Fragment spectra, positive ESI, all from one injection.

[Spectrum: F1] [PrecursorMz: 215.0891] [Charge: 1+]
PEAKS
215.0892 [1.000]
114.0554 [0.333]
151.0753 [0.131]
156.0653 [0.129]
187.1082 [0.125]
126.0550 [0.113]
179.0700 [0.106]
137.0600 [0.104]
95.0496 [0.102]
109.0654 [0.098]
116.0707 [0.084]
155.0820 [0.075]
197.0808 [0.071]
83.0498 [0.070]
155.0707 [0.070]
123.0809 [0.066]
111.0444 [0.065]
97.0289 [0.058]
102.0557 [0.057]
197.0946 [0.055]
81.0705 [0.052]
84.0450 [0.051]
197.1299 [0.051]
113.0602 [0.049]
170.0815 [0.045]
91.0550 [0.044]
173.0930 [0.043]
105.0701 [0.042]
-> Ion formula probably C8H16NaO5+. This scan alone may not settle the call. tR 82 s.

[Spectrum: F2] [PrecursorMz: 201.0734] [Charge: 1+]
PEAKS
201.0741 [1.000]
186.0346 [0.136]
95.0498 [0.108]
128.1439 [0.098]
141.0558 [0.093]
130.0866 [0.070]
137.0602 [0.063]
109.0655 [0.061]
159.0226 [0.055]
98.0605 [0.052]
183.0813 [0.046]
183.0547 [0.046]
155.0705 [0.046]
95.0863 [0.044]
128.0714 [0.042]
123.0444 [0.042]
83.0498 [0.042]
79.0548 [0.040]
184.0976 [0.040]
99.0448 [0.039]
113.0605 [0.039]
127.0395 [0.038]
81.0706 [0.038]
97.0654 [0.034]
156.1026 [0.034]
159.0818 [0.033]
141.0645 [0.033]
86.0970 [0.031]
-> Low-mass fragments fit 128.0714 C6H10NO2+, 127.0395 C6H7O3+, 98.0605 C5H8NO+. No formula scored well. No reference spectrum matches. tR 71 s.

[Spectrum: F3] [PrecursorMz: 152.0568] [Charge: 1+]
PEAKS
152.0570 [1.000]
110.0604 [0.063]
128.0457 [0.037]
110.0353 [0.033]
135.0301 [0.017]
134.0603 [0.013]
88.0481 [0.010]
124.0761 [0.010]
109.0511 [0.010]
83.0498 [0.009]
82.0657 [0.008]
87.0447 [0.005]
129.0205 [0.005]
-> The ion is C5H6N5O+. tR 46 s.

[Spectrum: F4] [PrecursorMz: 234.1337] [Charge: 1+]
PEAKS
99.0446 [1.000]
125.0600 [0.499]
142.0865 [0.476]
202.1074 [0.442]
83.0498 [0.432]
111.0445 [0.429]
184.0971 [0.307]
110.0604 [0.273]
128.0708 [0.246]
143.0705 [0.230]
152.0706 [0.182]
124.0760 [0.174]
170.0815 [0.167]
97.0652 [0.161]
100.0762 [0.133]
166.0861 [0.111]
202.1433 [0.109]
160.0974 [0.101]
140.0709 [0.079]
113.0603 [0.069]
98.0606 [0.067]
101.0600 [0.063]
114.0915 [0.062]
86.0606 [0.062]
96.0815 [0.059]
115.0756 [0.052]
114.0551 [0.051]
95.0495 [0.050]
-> [M+H]+ of C10H19NO5; a weak lead is N-(4-hydroxy-2,5-dimethoxy-6-methyloxan-3-yl)acetamide, COC1OC(C)C(OC)C(O)C1NC(C)=O or something close to it. tR 82 s.
Fragment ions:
- m/z 83.0498 C5H7O+
- m/z 86.0606 C4H8NO+
- m/z 95.0495 C6H7O+
- m/z 96.0815 C6H10N+
- m/z 97.0652 C6H9O+
- m/z 98.0606 C5H8NO+
- m/z 99.0446 C5H7O2+
- m/z 100.0762 C5H10NO+
- m/z 101.0600 C5H9O2+
- m/z 110.0604 C6H8NO+
- m/z 111.0445 C6H7O2+
- m/z 113.0603 C6H9O2+
- m/z 114.0551 C5H8NO2+
- m/z 114.0915 C6H12NO+
- m/z 115.0756 C6H11O2+
- m/z 124.0760 C7H10NO+
- m/z 125.0600 C7H9O2+
- m/z 128.0708 C6H10NO2+
- m/z 140.0709 C7H10NO2+ (C3H10O3 lost)
- m/z 142.0865 C7H12NO2+ (C3H8O3 lost)
- m/z 143.0705 C7H11O3+ (C3H9NO2 lost)
- m/z 152.0706 C8H10NO2+ (C2H10O3 lost)
- m/z 160.0974 C7H14NO3+ (C3H6O2 lost)
- m/z 166.0861 C9H12NO2+ (CH8O3 lost)
- m/z 170.0815 C8H12NO3+ (C2H8O2 lost)
- m/z 184.0971 C9H14NO3+ (CH6O2 lost)
- m/z 202.1074 C9H16NO4+ (CH4O lost)

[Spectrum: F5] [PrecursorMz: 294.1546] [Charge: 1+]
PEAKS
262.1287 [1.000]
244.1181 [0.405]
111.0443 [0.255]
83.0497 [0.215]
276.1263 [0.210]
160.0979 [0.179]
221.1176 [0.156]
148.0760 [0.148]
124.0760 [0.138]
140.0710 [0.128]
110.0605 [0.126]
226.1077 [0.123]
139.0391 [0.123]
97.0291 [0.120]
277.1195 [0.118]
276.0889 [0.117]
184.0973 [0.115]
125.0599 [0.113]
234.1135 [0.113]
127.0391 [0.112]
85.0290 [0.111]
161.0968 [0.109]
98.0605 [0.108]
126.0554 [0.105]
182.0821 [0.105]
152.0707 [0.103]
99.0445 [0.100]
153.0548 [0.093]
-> Ion C12H24NO7+, likely [M+H]+ of C12H23NO7; structure open. tR 87 s.
Fragment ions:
- m/z 83.0497 C5H7O+
- m/z 85.0290 C4H5O2+
- m/z 97.0291 C5H5O2+
- m/z 98.0605 C5H8NO+
- m/z 99.0445 C5H7O2+
- m/z 110.0605 C6H8NO+
- m/z 111.0443 C6H7O2+
- m/z 124.0760 C7H10NO+
- m/z 125.0599 C7H9O2+
- m/z 126.0554 C6H8NO2+
- m/z 127.0391 C6H7O3+
- m/z 139.0391 C7H7O3+
- m/z 140.0710 C7H10NO2+
- m/z 148.0760 C9H10NO+
- m/z 152.0707 C8H10NO2+
- m/z 153.0548 C8H9O3+
- m/z 160.0979 C7H14NO3+
- m/z 161.0968 C11H13O+
- m/z 182.0821 C9H12NO3+
- m/z 184.0973 C9H14NO3+
- m/z 226.1077 C11H16NO4+ (CH8O3 lost)
- m/z 244.1181 C11H18NO5+ (CH6O2 lost)
- m/z 262.1287 C11H20NO6+ (CH4O lost)

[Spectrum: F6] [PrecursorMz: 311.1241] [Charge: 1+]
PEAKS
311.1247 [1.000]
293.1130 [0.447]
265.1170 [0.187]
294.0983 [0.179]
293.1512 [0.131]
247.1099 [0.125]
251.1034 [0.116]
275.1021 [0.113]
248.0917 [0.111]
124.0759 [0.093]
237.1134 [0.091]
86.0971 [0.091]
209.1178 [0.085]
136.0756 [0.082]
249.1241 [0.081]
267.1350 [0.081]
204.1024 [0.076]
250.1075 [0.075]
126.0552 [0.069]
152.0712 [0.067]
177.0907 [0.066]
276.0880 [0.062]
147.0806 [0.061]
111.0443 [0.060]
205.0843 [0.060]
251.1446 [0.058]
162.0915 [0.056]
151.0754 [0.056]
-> Ion C14H19N2O6+, likely [M+H]+ of C14H18N2O6; structure open. tR 86 s.
Fragment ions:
- m/z 86.0971 C5H12N+
- m/z 111.0443 C6H7O2+
- m/z 124.0759 C7H10NO+
- m/z 126.0552 C6H8NO2+
- m/z 136.0756 C8H10NO+
- m/z 147.0806 C10H11O+
- m/z 151.0754 C9H11O2+
- m/z 152.0712 C8H10NO2+
- m/z 162.0915 C10H12NO+
- m/z 177.0907 C11H13O2+
- m/z 204.1024 C12H14NO2+
- m/z 209.1178 C12H17O3+
- m/z 237.1134 C13H17O4+ (CH2N2O2 lost)
- m/z 248.0917 C13H14NO4+ (CH5NO2 lost)
- m/z 249.1241 C13H17N2O3+ (CH2O3 lost)
- m/z 250.1075 C13H16NO4+ (CH3NO2 lost)
- m/z 251.1034 C12H15N2O4+ (C2H4O2 lost)
- m/z 267.1350 C13H19N2O4+ (CO2 lost)
- m/z 276.0880 C14H14NO5+ (H2O + NH3 lost)
- m/z 294.0983 C14H16NO6+ (NH3 lost)
- m/z 311.1247 C14H19N2O6+ precursor

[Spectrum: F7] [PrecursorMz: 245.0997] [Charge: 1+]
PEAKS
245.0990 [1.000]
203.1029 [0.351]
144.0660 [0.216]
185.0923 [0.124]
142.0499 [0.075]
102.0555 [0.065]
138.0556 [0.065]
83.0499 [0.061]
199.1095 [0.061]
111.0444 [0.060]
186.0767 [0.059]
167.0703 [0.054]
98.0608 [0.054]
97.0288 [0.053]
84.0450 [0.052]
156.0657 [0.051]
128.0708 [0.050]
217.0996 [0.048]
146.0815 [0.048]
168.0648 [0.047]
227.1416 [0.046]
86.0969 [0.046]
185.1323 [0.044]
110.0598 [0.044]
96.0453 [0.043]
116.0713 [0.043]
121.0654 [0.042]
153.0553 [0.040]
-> Low-mass fragments fit 138.0556 C7H8NO2+, 128.0708 C6H10NO2+, 121.0654 C8H9O+, 116.0713 C5H10NO2+, 102.0555 C4H8NO2+, 98.0608 C5H8NO+, 86.0969 C5H12N+, 84.0450 C4H6NO+, 83.0499 C5H7O+. No formula scored well. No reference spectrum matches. tR 79 s.

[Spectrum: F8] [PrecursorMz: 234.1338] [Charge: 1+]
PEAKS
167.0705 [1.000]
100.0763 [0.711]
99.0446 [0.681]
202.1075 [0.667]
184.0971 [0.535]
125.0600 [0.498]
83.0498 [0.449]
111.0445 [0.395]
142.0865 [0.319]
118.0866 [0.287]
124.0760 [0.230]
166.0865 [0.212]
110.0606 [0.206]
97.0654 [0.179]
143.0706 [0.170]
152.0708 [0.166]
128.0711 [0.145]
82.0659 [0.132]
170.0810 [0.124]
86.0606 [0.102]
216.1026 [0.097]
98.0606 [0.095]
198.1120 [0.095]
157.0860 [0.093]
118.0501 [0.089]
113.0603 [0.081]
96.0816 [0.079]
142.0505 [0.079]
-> [M+H]+ of C10H19NO5; a weak lead is N-(4-hydroxy-2,5-dimethoxy-6-methyloxan-3-yl)acetamide, COC1OC(C)C(OC)C(O)C1NC(C)=O or something close to it. Class: Organooxygen compounds. tR 70 s.
Fragment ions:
- m/z 82.0659 C5H8N+
- m/z 83.0498 C5H7O+
- m/z 86.0606 C4H8NO+
- m/z 96.0816 C6H10N+
- m/z 97.0654 C6H9O+
- m/z 98.0606 C5H8NO+
- m/z 99.0446 C5H7O2+
- m/z 100.0763 C5H10NO+
- m/z 110.0606 C6H8NO+
- m/z 111.0445 C6H7O2+
- m/z 113.0603 C6H9O2+
- m/z 118.0501 C4H8NO3+
- m/z 118.0866 C5H12NO2+
- m/z 124.0760 C7H10NO+
- m/z 125.0600 C7H9O2+
- m/z 128.0711 C6H10NO2+
- m/z 142.0865 C7H12NO2+ (C3H8O3 lost)
- m/z 143.0706 C7H11O3+ (C3H9NO2 lost)
- m/z 152.0708 C8H10NO2+ (C2H10O3 lost)
- m/z 157.0860 C8H13O3+ (C2H7NO2 lost)
- m/z 166.0865 C9H12NO2+ (CH8O3 lost)
- m/z 167.0705 C9H11O3+ (CH9NO2 lost)
- m/z 170.0810 C8H12NO3+ (C2H8O2 lost)
- m/z 184.0971 C9H14NO3+ (CH6O2 lost)
- m/z 202.1075 C9H16NO4+ (CH4O lost)

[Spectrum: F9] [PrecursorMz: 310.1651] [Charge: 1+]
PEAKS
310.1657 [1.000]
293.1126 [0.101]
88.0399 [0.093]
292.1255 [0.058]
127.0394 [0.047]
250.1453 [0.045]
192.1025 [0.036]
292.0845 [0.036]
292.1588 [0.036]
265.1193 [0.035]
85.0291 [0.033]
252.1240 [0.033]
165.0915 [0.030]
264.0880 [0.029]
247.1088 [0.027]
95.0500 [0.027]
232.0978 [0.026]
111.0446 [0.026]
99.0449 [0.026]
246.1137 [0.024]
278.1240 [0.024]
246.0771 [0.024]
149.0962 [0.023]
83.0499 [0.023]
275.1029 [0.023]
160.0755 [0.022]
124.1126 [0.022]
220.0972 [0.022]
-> Ion formula probably C16H24NO5+. tR 73 s.
Fragment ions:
- m/z 83.0499 C5H7O+
- m/z 85.0291 C4H5O2+
- m/z 88.0399 C3H6NO2+
- m/z 95.0500 C6H7O+
- m/z 99.0449 C5H7O2+
- m/z 111.0446 C6H7O2+
- m/z 124.1126 C8H14N+
- m/z 127.0394 C6H7O3+
- m/z 149.0962 C10H13O+
- m/z 160.0755 C10H10NO+
- m/z 165.0915 C10H13O2+
- m/z 192.1025 C11H14NO2+
- m/z 220.0972 C12H14NO3+ (C4H10O2 lost)
- m/z 232.0978 C13H14NO3+ (C3H10O2 lost)
- m/z 246.1137 C14H16NO3+ (C2H8O2 lost)
- m/z 250.1453 C14H20NO3+ (C2H4O2 lost)
- m/z 252.1240 C13H18NO4+ (C3H6O lost)
- m/z 310.1657 C16H24NO5+ precursor

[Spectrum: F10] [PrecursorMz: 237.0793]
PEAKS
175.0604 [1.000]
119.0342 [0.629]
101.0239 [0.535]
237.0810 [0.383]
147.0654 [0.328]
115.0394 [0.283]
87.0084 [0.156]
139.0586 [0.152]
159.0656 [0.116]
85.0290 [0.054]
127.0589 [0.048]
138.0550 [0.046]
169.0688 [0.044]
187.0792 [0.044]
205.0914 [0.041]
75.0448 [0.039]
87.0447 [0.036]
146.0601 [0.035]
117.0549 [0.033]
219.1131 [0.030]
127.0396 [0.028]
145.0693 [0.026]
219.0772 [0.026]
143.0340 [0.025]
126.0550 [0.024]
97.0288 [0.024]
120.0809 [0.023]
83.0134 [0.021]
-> Ranked ion formulas (unconfirmed): C9H17O5S+ (81% of fragment height). The first would be C9H16O5S as [M+H]+. If C9H17O5S+: fragment formulas: 175.0604 C7H11O5+, 159.0656 C7H11O4+, 147.0654 C6H11O4+, 139.0586 C8H11S+, 127.0589 C7H11S+, 119.0342 C4H7O4+, 115.0394 C5H7O3+, 101.0239 C4H5O3+, 87.0084 C3H3O3+, 85.0290 C4H5O2+. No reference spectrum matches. tR 54 s.

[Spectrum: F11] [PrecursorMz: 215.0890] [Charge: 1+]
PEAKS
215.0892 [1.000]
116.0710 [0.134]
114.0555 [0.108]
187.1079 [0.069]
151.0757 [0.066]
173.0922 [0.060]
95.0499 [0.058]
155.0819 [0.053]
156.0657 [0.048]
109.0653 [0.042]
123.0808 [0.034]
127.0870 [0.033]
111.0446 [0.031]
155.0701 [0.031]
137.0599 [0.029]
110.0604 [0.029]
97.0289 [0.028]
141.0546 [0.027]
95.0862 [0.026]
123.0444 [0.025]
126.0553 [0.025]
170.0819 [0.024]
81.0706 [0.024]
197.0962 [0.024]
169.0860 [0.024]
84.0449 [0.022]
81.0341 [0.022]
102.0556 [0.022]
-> Ion formula probably C8H16NaO5+. tR 70 s.

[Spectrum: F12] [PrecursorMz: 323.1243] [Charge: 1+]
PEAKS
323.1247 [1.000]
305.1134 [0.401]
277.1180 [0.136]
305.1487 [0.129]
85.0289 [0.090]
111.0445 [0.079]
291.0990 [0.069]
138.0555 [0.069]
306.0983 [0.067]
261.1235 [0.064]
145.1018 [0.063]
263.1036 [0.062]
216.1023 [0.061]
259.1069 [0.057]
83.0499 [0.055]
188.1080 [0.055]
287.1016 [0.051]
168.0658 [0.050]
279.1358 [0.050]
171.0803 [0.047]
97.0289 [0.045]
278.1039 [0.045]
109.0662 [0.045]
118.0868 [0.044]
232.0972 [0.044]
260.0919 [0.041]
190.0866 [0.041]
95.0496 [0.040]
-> Ion formula probably C15H19N2O6+. This scan alone may not settle the call. tR 87 s.
Fragment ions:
- m/z 83.0499 C5H7O+
- m/z 85.0289 C4H5O2+
- m/z 95.0496 C6H7O+
- m/z 97.0289 C5H5O2+
- m/z 111.0445 C6H7O2+
- m/z 118.0868 C5H12NO2+
- m/z 138.0555 C7H8NO2+
- m/z 145.1018 C11H13+
- m/z 168.0658 C8H10NO3+
- m/z 171.0803 C12H11O+
- m/z 188.1080 C12H14NO+
- m/z 190.0866 C11H12NO2+
- m/z 216.1023 C13H14NO2+
- m/z 232.0972 C13H14NO3+ (C2H5NO3 lost)
- m/z 260.0919 C14H14NO4+ (CH5NO2 lost)
- m/z 261.1235 C14H17N2O3+ (CH2O3 lost)
- m/z 263.1036 C13H15N2O4+ (C2H4O2 lost)
- m/z 278.1039 C14H16NO5+ (CH3NO lost)
- m/z 279.1358 C14H19N2O4+ (CO2 lost)
- m/z 291.0990 C14H15N2O5+ (CH4O lost)
- m/z 305.1134 C15H17N2O5+ (H2O lost)
- m/z 306.0983 C15H16NO6+ (NH3 lost)
- m/z 323.1247 C15H19N2O6+ precursor

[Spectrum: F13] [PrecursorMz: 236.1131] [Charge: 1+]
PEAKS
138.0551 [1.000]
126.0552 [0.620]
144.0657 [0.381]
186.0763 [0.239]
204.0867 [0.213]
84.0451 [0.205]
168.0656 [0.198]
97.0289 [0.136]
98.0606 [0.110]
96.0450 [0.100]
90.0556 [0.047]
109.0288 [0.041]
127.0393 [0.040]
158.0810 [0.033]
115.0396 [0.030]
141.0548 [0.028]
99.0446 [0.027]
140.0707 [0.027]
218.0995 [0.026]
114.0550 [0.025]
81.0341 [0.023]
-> Likely Methyl 2-acetamido-2-deoxy-glucopyranoside, COC1OC(CO)C(O)C(O)C1NC(C)=O or a close isomer (C9H17NO6, [M+H]+). tR 45 s.
Fragment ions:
- m/z 84.0451 C4H6NO+
- m/z 90.0556 C3H8NO2+
- m/z 96.0450 C5H6NO+
- m/z 97.0289 C5H5O2+
- m/z 98.0606 C5H8NO+
- m/z 109.0288 C6H5O2+
- m/z 126.0552 C6H8NO2+
- m/z 138.0551 C7H8NO2+ (C2H10O4 lost)
- m/z 144.0657 C6H10NO3+ (C3H8O3 lost)
- m/z 168.0656 C8H10NO3+ (CH8O3 lost)
- m/z 186.0763 C8H12NO4+ (CH6O2 lost)
- m/z 204.0867 C8H14NO5+ (CH4O lost)

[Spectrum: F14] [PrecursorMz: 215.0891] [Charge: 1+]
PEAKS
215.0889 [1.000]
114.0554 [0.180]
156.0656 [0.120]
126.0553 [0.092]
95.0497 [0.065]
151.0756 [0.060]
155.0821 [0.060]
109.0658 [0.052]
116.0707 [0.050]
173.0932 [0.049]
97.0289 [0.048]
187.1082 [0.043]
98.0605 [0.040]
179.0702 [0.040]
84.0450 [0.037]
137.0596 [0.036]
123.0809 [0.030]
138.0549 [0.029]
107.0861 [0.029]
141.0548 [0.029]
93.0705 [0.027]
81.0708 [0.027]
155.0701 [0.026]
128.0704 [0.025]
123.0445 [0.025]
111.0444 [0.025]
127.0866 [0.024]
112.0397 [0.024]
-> Ion formula probably C8H16NaO5+. This scan alone may not settle the call. tR 64 s.

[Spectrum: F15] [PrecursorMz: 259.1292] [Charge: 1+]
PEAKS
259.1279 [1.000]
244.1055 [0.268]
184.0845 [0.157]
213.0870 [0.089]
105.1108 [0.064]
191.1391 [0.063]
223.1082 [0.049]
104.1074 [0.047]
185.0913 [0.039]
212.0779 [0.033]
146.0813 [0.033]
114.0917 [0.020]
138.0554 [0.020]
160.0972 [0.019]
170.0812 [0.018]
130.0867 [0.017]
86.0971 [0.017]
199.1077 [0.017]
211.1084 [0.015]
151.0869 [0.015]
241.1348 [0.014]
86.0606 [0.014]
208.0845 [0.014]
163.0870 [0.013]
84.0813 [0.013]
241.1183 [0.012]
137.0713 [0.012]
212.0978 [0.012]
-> Losses from the precursor: 2 H2O to 223.1082, C2H6O to 213.0870. Ranked ion formulas (unconfirmed): C11H19N2O5+ (81% of fragment height). The first would be C11H18N2O5 as [M+H]+. If C11H19N2O5+: fragments: 241.1183 C11H17N2O4+, 223.1082 C11H15N2O3+, 213.0870 C9H13N2O4+, 211.1084 C10H15N2O3+, 199.1077 C9H15N2O3+, 170.0812 C8H12NO3+, 163.0870 C9H11N2O+, 160.0972 C7H14NO3+, 151.0869 C8H11N2O+, 146.0813 C6H12NO3+, 138.0554 C7H8NO2+, 137.0713 C7H9N2O+, 130.0867 C6H12NO2+, 114.0917 C6H12NO+, 104.1074 C5H14NO+, 86.0971 C5H12N+, 86.0606 C4H8NO+, 84.0813 C5H10N+. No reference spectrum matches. tR 38 s.

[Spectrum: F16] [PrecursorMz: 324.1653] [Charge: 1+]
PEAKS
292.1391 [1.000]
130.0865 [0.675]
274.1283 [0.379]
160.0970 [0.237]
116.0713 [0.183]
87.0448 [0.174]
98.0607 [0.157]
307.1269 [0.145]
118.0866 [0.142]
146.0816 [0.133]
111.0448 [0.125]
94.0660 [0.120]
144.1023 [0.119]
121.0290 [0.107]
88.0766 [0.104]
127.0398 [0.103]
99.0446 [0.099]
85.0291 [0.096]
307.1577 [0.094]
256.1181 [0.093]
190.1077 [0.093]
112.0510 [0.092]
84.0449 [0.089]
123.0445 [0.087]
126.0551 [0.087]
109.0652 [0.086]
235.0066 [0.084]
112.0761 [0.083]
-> Ion C13H26NO8+, likely [M+H]+ of C13H25NO8; structure open. tR 46 s.
Fragment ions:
- m/z 84.0449 C4H6NO+
- m/z 85.0291 C4H5O2+
- m/z 87.0448 C4H7O2+
- m/z 88.0766 C4H10NO+
- m/z 94.0660 C6H8N+
- m/z 98.0607 C5H8NO+
- m/z 99.0446 C5H7O2+
- m/z 109.0652 C7H9O+
- m/z 111.0448 C6H7O2+
- m/z 112.0761 C6H10NO+
- m/z 116.0713 C5H10NO2+
- m/z 118.0866 C5H12NO2+
- m/z 121.0290 C7H5O2+
- m/z 123.0445 C7H7O2+
- m/z 126.0551 C6H8NO2+
- m/z 127.0398 C6H7O3+
- m/z 130.0865 C6H12NO2+
- m/z 144.1023 C7H14NO2+
- m/z 146.0816 C6H12NO3+
- m/z 160.0970 C7H14NO3+
- m/z 190.1077 C8H16NO4+
- m/z 256.1181 C12H18NO5+ (CH8O3 lost)
- m/z 292.1391 C12H22NO7+ (CH4O lost)

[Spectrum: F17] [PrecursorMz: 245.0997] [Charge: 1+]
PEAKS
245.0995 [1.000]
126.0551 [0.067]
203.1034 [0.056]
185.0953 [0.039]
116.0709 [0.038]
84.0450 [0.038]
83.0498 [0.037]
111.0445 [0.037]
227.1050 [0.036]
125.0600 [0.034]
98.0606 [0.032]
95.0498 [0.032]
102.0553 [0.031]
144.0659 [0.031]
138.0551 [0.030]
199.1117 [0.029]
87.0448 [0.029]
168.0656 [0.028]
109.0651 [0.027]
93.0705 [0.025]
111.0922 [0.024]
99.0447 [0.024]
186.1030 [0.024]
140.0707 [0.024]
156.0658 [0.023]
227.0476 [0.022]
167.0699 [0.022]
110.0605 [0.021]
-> Ion formula probably C9H18NaO6+. This scan alone may not settle the call. tR 56 s.

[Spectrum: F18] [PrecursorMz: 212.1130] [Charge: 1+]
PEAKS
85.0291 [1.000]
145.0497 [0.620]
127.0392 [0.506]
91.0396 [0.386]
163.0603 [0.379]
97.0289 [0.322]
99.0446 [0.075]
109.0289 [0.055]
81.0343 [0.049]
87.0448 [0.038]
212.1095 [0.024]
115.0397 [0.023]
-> [M+NH4]+ of C7H14O6; a weak lead is Methyl beta-galactoside, COC1OC(CO)C(O)C(O)C1O or something close to it. tR 49 s.
Structure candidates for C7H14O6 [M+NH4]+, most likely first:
- Methyl beta-galactoside, COC1OC(CO)C(O)C(O)C1O 0.51
- 1-(5-hydroxy-4-methoxy-1,3-dioxan-2-yl)ethane-1,2-diol, COC1OC(C(O)CO)OCC1O 0.11
- other 0.38
Fragment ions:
- m/z 81.0343 C5H5O+
- m/z 85.0291 C4H5O2+
- m/z 91.0396 C3H7O3+
- m/z 97.0289 C5H5O2+
- m/z 99.0446 C5H7O2+
- m/z 109.0289 C6H5O2+
- m/z 127.0392 C6H7O3+ (CH11NO3 lost)
- m/z 145.0497 C6H9O4+ (CH9NO2 lost)
- m/z 163.0603 C6H11O5+ (CH7NO lost)

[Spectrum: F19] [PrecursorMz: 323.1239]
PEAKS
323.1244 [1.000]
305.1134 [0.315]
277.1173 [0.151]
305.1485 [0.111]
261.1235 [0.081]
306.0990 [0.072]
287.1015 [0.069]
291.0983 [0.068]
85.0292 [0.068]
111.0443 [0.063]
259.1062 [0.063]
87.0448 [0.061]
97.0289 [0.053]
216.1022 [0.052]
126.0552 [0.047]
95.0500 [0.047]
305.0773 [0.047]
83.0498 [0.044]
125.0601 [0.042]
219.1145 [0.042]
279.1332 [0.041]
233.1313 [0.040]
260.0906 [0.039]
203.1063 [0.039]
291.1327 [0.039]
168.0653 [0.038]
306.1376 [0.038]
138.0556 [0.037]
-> Ion formula probably C15H19N2O6+. tR 75 s.
Fragment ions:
- m/z 83.0498 C5H7O+
- m/z 85.0292 C4H5O2+
- m/z 87.0448 C4H7O2+
- m/z 95.0500 C6H7O+
- m/z 97.0289 C5H5O2+
- m/z 111.0443 C6H7O2+
- m/z 125.0601 C7H9O2+
- m/z 126.0552 C6H8NO2+
- m/z 138.0556 C7H8NO2+
- m/z 168.0653 C8H10NO3+
- m/z 216.1022 C13H14NO2+
- m/z 259.1062 C11H17NO6+•
- m/z 261.1235 C14H17N2O3+ (CH2O3 lost)
- m/z 291.0983 C14H15N2O5+ (CH4O lost)
- m/z 305.1134 C15H17N2O5+ (H2O lost)
- m/z 306.0990 C15H16NO6+ (NH3 lost)
- m/z 323.1244 C15H19N2O6+ precursor

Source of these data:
Source given for the study: environmental samples
Mass spectrometer: Q Exactive
Preparation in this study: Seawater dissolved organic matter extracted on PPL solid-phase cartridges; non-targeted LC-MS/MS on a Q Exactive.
Extract: PPL solid-phase extraction
Setting: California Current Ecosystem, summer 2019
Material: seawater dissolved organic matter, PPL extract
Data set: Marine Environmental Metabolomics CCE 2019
